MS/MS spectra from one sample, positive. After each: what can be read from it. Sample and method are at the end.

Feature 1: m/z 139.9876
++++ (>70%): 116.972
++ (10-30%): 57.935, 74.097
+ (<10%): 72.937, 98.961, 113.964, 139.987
Likely inorganic or metal-containing ion. Eluted at 8.9 min.

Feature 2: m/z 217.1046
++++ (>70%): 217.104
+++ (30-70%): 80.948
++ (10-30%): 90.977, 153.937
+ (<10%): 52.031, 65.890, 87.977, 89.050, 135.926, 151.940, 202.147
Likely inorganic or metal-containing ion. Eluted at 8.9 min.

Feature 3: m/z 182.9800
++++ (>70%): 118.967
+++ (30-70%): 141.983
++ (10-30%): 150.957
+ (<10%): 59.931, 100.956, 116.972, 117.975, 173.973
Likely inorganic or metal-containing ion. Eluted at 8.6 min.

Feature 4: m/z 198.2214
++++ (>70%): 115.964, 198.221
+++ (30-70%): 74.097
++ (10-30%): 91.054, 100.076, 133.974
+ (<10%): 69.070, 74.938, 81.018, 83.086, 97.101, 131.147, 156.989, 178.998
Ion formula probably C13H28N+. Eluted at 8.9 min.

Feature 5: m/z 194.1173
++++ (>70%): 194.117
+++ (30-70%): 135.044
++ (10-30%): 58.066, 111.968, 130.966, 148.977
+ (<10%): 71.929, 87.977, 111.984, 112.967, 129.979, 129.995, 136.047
Likely formula C11H16NO2 ([M]+, ion C11H16NO2+). Eluted at 8.7 min.
Fragment ions: 194.117: C11H16NO2+ (precursor) | 135.044: C8H7O2+ (loss of C3H9N) | 58.066: C3H8N+ (loss of C8H8O2)
Candidates for C11H16NO2 [M]+, with the chance of each: (4-carboxyphenyl)methyl-trimethylazanium, C[N+](C)(C)Cc1ccc(C(=O)O)cc1 53% | none of these 47%

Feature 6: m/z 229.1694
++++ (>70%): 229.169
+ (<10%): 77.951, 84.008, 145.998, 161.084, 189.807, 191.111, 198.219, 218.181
Ion formula probably C15H21N2+. A better scan would help confirm this. Eluted at 8.6 min.

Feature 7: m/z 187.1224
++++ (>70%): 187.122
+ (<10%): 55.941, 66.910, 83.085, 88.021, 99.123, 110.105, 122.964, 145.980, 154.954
Ion formula probably C12H15N2+. Another ion of the same compound would help confirm this. Eluted at 9.0 min.

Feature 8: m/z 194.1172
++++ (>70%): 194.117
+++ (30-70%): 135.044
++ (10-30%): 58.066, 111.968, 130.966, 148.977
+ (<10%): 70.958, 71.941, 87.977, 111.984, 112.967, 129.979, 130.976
Likely formula C11H16NO2 ([M]+, ion C11H16NO2+). Eluted at 8.9 min.
Fragment ions: 194.117: C11H16NO2+ (precursor) | 135.044: C8H7O2+ (loss of C3H9N) | 58.066: C3H8N+ (loss of C8H8O2)
Candidates for C11H16NO2 [M]+, with the chance of each: (4-carboxyphenyl)methyl-trimethylazanium, C[N+](C)(C)Cc1ccc(C(=O)O)cc1 53% | none of these 47%

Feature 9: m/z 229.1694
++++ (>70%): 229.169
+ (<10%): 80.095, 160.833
Ion formula probably C15H21N2+. A better scan would help confirm this. Eluted at 9.0 min.

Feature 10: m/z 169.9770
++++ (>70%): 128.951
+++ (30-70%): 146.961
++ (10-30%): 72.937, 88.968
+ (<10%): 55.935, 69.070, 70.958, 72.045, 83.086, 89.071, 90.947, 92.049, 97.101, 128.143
Likely inorganic or metal-containing ion. Eluted at 8.7 min.

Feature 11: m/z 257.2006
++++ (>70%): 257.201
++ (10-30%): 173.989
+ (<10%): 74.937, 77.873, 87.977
Ion formula probably C17H25N2+. Another ion of the same compound would help confirm this. Eluted at 9.0 min.

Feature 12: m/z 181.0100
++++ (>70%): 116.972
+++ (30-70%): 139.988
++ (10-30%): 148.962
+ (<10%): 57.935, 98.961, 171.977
Likely inorganic or metal-containing ion. Eluted at 9.1 min.

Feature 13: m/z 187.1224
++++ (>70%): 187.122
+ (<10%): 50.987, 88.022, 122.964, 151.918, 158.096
Ion formula probably C12H15N2+. Another ion of the same compound would help confirm this. Eluted at 8.9 min.

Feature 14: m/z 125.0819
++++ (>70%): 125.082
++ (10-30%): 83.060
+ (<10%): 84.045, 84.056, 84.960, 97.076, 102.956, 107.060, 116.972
Small ions: 97.076 C5H9N2+, 84.056 C3H6N3+, 84.045 C4H6NO+, 83.060 C4H7N2+. Commonly read as 84.045 (glutamate or glutamine fragment), though other structures fit. No formula scored well. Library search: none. Eluted at 8.6 min.

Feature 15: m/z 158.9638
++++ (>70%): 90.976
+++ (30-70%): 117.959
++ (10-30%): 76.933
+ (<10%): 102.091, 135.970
Likely inorganic or metal-containing ion. Eluted at 8.8 min.

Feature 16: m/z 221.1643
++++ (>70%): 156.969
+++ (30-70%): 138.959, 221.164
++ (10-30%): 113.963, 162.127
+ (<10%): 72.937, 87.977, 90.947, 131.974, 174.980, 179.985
Likely inorganic or metal-containing ion. Eluted at 8.9 min.

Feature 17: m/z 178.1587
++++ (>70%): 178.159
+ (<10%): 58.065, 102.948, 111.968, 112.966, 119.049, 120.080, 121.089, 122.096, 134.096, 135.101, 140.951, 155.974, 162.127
Ion formula probably C12H20N+. Eluted at 8.8 min.

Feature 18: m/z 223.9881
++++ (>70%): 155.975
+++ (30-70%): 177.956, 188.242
Likely inorganic or metal-containing ion. A better scan would help confirm this. Eluted at 9.0 min.

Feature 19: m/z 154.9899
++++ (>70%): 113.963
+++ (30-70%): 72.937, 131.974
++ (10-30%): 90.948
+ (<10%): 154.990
Likely inorganic or metal-containing ion. Eluted at 8.9 min.

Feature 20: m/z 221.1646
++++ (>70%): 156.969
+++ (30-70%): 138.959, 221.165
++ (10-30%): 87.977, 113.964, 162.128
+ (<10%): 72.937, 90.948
Likely inorganic or metal-containing ion. Eluted at 8.7 min.

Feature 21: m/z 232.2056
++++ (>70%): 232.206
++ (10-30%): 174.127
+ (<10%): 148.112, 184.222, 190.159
Likely formula C16H25N ([M+H]+, ion C16H26N+). Eluted at 8.9 min.
Fragment ions: 232.206: C16H26N+ (precursor) | 190.159: C13H20N+ (loss of C3H6) | 174.127: C12H16N+ (loss of C4H10) | 148.112: C10H14N+ (loss of C6H12)

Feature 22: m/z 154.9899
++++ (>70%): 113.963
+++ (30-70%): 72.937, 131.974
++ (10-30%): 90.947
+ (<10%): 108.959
Likely inorganic or metal-containing ion. Eluted at 8.7 min.

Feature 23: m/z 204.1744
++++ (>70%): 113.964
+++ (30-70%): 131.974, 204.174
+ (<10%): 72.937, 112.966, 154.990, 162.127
Ion formula probably C14H22N+. This spectrum alone may not be enough to confirm it. Much of the strong signal is not assigned to this ion. Eluted at 8.7 min.

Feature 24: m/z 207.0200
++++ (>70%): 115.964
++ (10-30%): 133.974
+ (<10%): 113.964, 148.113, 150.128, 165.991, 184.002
Likely inorganic or metal-containing ion. A better scan would help confirm this. Eluted at 8.7 min.

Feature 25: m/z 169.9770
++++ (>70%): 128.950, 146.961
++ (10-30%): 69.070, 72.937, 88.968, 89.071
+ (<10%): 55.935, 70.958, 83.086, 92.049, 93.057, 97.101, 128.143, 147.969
Likely inorganic or metal-containing ion. Eluted at 8.9 min.

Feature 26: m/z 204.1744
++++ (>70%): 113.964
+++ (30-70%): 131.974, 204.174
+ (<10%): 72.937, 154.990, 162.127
Ion formula probably C14H22N+. This spectrum alone may not be enough to confirm it. Much of the strong signal is not assigned to this ion. Eluted at 9.1 min.

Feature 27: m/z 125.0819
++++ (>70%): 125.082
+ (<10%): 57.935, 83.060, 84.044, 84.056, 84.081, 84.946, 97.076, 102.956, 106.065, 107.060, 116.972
Ion formula probably C5H9N4+. Eluted at 9.0 min.

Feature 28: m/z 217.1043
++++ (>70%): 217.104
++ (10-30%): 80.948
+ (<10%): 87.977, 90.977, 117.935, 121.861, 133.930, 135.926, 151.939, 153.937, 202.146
Likely inorganic or metal-containing ion. Eluted at 9.1 min.

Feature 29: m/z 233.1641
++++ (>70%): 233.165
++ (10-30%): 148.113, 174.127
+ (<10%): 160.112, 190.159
Likely formula C14H20N2O ([M+H]+, ion C14H21N2O+). Eluted at 8.9 min.
Fragment ions: 233.165: C14H21N2O+ (precursor) | 190.159: C13H20N+ (loss of HNCO) | 174.127: C12H16N+ (loss of C2H5NO) | 160.112: C11H14N+ (loss of C3H7NO) | 148.113: C10H14N+ (loss of C4H7NO)

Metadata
Species: Rattus
Instrument: Q Exactive
Preparation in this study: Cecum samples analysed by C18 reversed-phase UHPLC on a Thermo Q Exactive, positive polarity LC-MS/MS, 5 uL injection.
Material: cecum
Method: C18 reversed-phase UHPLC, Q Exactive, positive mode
Project: SEED - Rat Cecum
Repository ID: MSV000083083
